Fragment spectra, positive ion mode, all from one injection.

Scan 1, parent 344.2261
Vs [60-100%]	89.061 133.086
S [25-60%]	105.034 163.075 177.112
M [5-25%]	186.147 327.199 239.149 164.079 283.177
Likely heptaethylene glycol, OCCOCCOCCOCCOCCOCCOCCO (C14H30O8, [M+NH4]+). Class: Organooxygen compounds. Confidence 0.84. Observed at 156 s.
Assigned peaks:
- 89.061 C4H9O2+ from *CCOCCO
- 105.034 C7H5O+
- 133.086 C6H13O3+ from *CCOCCOCCO
- 163.075 C10H11O2+
- 177.112 C8H17O4+ from *CCOCCOCCOCCO
- 186.147 C10H20NO2+
- 239.149 C10H23O6+ from *OCCOCCOCCOCCOCCO
- 283.177 C12H27O7+ from *OCCOCCOCCOCCOCCOCCO
- 327.199 C14H31O8+ loss of NH3
Ranked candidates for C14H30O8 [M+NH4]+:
- heptaethylene glycol, OCCOCCOCCOCCOCCOCCOCCO 0.84
- other 0.16

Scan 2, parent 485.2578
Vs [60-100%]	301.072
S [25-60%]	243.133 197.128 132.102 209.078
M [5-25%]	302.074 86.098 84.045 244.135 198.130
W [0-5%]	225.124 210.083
Ion formula probably C22H37N4O8+. A better scan would help confirm this. Confidence 0.87. Observed at 156 s.
Assigned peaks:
- 84.045 C4H6NO+
- 86.098 C5H12N+
- 132.102 C6H14NO2+
- 197.128 C10H17N2O2+
- 209.078 C6H13N2O6+
- 225.124 C11H17N2O3+

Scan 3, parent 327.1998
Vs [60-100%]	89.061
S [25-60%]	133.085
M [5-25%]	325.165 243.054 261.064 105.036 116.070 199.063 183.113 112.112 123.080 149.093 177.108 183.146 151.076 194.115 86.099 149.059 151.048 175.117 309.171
Ion C18H31O3S+, likely [M+H]+ of C18H30O3S; structure open. A better scan would help confirm this. Confidence 0.78. Observed at 157 s.
Assigned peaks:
- 105.036 C4H9OS+
- 123.080 C8H11O+
- 149.059 C9H9O2+
- 151.076 C9H11O2+
- 175.117 C9H19OS+

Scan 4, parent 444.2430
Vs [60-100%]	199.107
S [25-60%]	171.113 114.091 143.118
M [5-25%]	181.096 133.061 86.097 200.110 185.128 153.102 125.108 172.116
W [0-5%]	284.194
Ion C19H34N5O7+, likely [M+H]+ of C19H33N5O7; structure open. Confidence 0.82. Observed at 159 s.
Assigned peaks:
- 86.097 C5H12N+
- 114.091 C6H12NO+
- 125.108 C7H13N2+
- 133.061 C4H9N2O3+
- 143.118 C7H15N2O+
- 153.102 C8H13N2O+
- 171.113 C8H15N2O2+
- 199.107 C9H15N2O3+
- 284.194 C9H26N5O5+

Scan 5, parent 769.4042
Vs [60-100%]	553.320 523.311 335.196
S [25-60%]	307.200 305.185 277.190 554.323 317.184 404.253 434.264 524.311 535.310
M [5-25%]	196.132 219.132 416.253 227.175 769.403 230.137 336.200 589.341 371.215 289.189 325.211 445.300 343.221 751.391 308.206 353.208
Mass differences fit H2O to 751.391, C6H12O6 to 589.341, C12H20O10 to 445.300. No confident formula. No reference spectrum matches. Observed at 167 s.

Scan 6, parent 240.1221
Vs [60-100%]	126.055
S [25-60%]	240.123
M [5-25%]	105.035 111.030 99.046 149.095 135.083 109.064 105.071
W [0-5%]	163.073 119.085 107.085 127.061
Ion C12H18NO4+, likely [M+H]+ of C12H17NO4; structure open. Confidence 0.72. Observed at 169 s.
Assigned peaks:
- 99.046 C5H7O2+
- 105.035 C7H5O+
- 105.071 C8H9+
- 107.085 C8H11+
- 109.064 C7H9O+
- 119.085 C9H11+
- 126.055 C6H8NO2+
- 135.083 C9H11O+
- 149.095 C10H13O+ loss of C2H5NO3
- 240.123 precursor

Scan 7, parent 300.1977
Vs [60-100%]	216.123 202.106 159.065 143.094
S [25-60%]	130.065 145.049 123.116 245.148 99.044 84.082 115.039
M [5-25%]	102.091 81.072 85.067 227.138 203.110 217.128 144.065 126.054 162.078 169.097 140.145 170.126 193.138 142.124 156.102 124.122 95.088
Small ions: 140.145 C9H18N+, 95.088 C7H11+, 85.067 C5H9O+, 84.082 C5H10N+, 81.072 C6H9+. Commonly read as 84.082 (lysine or pipecolate immonium), though other structures fit. No confident formula. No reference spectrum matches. Observed at 171 s.

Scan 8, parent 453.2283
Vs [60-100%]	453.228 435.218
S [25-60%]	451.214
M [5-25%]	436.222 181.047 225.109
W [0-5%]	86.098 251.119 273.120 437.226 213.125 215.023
Ion formula probably C19H34N4NaO7+. Another ion of the same compound would help confirm this. Confidence 0.70. Observed at 173 s.
Assigned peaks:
- 86.098 C5H12N+
- 251.119 C16H15N2O+
- 435.218 C19H32N4NaO6+ loss of H2O

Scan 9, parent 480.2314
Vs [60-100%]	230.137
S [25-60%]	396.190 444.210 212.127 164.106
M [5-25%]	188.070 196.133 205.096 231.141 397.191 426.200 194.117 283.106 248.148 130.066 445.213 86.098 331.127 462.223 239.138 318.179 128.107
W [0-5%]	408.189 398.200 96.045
Ion C23H34N3O8+, likely [M+H]+ of C23H33N3O8; structure open. Class: Carboxylic acids and derivatives. A better scan would help confirm this. Confidence 0.87. Observed at 176 s.
Assigned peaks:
- 86.098 C5H12N+
- 96.045 C5H6NO+
- 128.107 C7H14NO+
- 130.066 C9H8N+
- 164.106 C10H14NO+
- 188.070 C11H10NO2+
- 194.117 C11H16NO2+
- 196.133 C11H18NO2+
- 205.096 C11H13N2O2+
- 230.137 C11H20NO4+
- 248.148 C11H22NO5+
- 444.210 C23H30N3O6+ loss of 2 H2O
- 462.223 C23H32N3O7+ loss of H2O
Ranked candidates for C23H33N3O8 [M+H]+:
- CC(C)CC(NCC(=O)C(O)C(O)C(O)CO)C(=O)NC(Cc1c[nH]c2ccccc12)C(=O)O (in silico) 0.12
- CCC(C)C(NCC(=O)C(O)C(O)C(O)CO)C(=O)NC(Cc1c[nH]c2ccccc12)C(=O)O (in silico) 0.04
- other 0.84

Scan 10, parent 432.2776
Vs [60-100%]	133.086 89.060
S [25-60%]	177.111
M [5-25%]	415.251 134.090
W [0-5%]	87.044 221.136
Likely Nonaethylene glycol, OCCOCCOCCOCCOCCOCCOCCOCCOCCO (C18H38O10, [M+NH4]+). Confidence 0.79. Observed at 178 s.
Assigned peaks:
- 87.044 C4H7O2+
- 89.060 C4H9O2+ from *CCOCCO
- 133.086 C6H13O3+ from *CCOCCOCCO
- 177.111 C8H17O4+ from *CCOCCOCCOCCO
- 415.251 C18H39O10+ loss of NH3
Ranked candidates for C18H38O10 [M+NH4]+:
- Nonaethylene glycol, OCCOCCOCCOCCOCCOCCOCCOCCOCCO 0.79
- other 0.21

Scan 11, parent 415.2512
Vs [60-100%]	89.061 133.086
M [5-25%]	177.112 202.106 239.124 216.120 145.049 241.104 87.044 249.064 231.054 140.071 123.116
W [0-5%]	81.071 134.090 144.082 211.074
Likely Nonaethylene glycol, OCCOCCOCCOCCOCCOCCOCCOCCOCCO (C18H38O10, [M+H]+). Class: Organooxygen compounds. Confidence 0.74. Observed at 178 s.
Assigned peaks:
- 81.071 C6H9+
- 87.044 C4H7O2+
- 89.061 C4H9O2+ from *CCOCCO
- 123.116 C9H15+
- 133.086 C6H13O3+ from *CCOCCOCCO
- 145.049 C6H9O4+
- 177.112 C8H17O4+ from *CCOCCOCCOCCO
Ranked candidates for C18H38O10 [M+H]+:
- Nonaethylene glycol, OCCOCCOCCOCCOCCOCCOCCOCCOCCO 0.74
- other 0.26

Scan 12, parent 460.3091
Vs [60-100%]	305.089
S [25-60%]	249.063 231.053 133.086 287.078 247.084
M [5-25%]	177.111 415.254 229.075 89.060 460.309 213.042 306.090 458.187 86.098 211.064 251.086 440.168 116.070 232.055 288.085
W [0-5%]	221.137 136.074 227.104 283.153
Ion formula probably C20H46NO10+. A better scan would help confirm this. Observed at 179 s.

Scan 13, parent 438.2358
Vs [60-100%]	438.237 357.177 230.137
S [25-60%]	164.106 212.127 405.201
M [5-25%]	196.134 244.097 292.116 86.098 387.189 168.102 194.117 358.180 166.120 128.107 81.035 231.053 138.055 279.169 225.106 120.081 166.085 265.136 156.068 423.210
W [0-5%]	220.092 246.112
Ion formula probably C25H32N3O4+. Confidence 0.53. Observed at 181 s.
Assigned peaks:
- 81.035 C5H5O+
- 86.098 C5H12N+
- 120.081 C8H10N+
- 128.107 C7H14NO+
- 138.055 C7H8NO2+
- 164.106 C10H14NO+
- 166.085 C9H12NO2+
- 166.120 C5H16N3O3+
- 168.102 C9H14NO2+
- 194.117 C11H16NO2+
- 196.134 C11H18NO2+
- 212.127 C11H18NO3+
- 244.097 C14H14NO3+
- 246.112 C14H16NO3+
- 265.136 C17H17N2O+
- 279.169 C15H23N2O3+
- 292.116 C22H14N+
- 438.237 precursor

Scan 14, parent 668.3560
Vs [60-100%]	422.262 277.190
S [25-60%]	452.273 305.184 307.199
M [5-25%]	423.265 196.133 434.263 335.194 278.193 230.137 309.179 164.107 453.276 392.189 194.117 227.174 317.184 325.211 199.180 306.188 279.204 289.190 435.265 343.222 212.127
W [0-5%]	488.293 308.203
Ranked ion formulas (unconfirmed): C36H50N3O9+, score 0.14. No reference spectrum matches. Observed at 183 s.

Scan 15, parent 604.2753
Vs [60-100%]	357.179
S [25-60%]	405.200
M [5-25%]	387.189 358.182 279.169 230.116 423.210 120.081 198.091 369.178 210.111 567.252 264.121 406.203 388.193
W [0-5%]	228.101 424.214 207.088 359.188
Ranked ion formulas (unconfirmed): C31H42NO11+, score 0.54. Top candidate: [M+H]+ of C31H41NO11. Assuming C31H42NO11+: fragments: 387.189 C15H31O11+, 369.178 C15H29O10+, 357.179 C14H29O10+, 230.116 C14H16NO2+, 210.111 C11H16NO3+, 207.088 C8H15O6+, 198.091 C13H12NO+, 120.081 C8H10N+. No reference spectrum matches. Observed at 183 s.

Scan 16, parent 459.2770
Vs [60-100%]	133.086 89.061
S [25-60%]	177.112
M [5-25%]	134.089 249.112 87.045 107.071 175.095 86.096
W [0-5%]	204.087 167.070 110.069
Likely decaethylene glycol, OCCOCCOCCOCCOCCOCCOCCOCCOCCOCCO (C20H42O11, [M+H]+). Class: Organooxygen compounds. Confidence 0.88. Observed at 187 s.
Assigned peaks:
- 87.045 C4H7O2+
- 89.061 C4H9O2+ from *CCOCCO
- 107.071 C4H11O3+ from *OCCOCCO
- 133.086 C6H13O3+ from *CCOCCOCCO
- 167.070 C9H11O3+
- 175.095 C8H15O4+
- 177.112 C8H17O4+ from *CCOCCOCCOCCO
- 249.112 C14H17O4+
Ranked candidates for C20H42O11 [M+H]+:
- decaethylene glycol, OCCOCCOCCOCCOCCOCCOCCOCCOCCOCCO 0.88
- other 0.12

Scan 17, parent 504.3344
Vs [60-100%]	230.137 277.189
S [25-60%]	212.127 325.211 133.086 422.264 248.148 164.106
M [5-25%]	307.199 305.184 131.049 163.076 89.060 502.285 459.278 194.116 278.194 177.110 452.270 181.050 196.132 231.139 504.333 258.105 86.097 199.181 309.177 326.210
The ion is C22H50NO11+. Class: Organooxygen compounds. A better scan would help confirm this. Confidence 0.92. Observed at 187 s.
Assigned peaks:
- 89.060 C4H9O2+
- 131.049 C9H7O+
- 133.086 C6H13O3+
- 163.076 C10H11O2+
- 164.106 C10H14NO+
- 181.050 C9H9O4+
- 194.116 C11H16NO2+
- 196.132 C11H18NO2+
- 212.127 C11H18NO3+
- 230.137 C11H20NO4+
- 248.148 C11H22NO5+
- 459.278 C20H43O11+ loss of C2H7N

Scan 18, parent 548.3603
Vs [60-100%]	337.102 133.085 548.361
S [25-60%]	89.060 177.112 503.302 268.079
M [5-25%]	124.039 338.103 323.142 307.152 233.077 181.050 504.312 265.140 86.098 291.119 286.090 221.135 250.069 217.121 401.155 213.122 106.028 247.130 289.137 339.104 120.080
Ion formula probably C24H54NO12+. Class: Organooxygen compounds. Confidence 0.79. Observed at 193 s.
Assigned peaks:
- 89.060 C4H9O2+
- 133.085 C6H13O3+
- 177.112 C8H17O4+
- 181.050 C9H9O4+
- 217.121 C14H17O2+
- 221.135 C17H17+
- 503.302 C22H47O12+ loss of C2H7N
- 548.361 precursor

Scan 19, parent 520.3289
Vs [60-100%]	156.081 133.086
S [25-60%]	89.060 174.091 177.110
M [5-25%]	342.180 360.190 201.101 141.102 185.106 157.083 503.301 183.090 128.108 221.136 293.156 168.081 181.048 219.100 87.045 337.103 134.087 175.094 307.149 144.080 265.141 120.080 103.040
Ion formula probably C22H50NO12+. Class: Organooxygen compounds. A better scan would help confirm this. Confidence 0.88. Observed at 194 s.
Assigned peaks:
- 87.045 C4H7O2+
- 89.060 C4H9O2+
- 103.040 C4H7O3+
- 133.086 C6H13O3+
- 156.081 C11H10N+
- 168.081 C12H10N+
- 174.091 C11H12NO+
- 219.100 C13H15O3+
- 360.190 C13H30NO10+

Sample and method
Species: Homo sapiens
Acquired on: maXis
Preparation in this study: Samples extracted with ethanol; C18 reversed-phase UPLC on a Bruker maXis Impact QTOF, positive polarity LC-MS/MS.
Material: feces
Method: C18 RP-UPLC maXis Impact positive mode
Clinical group: healthy late preterm infant
Repository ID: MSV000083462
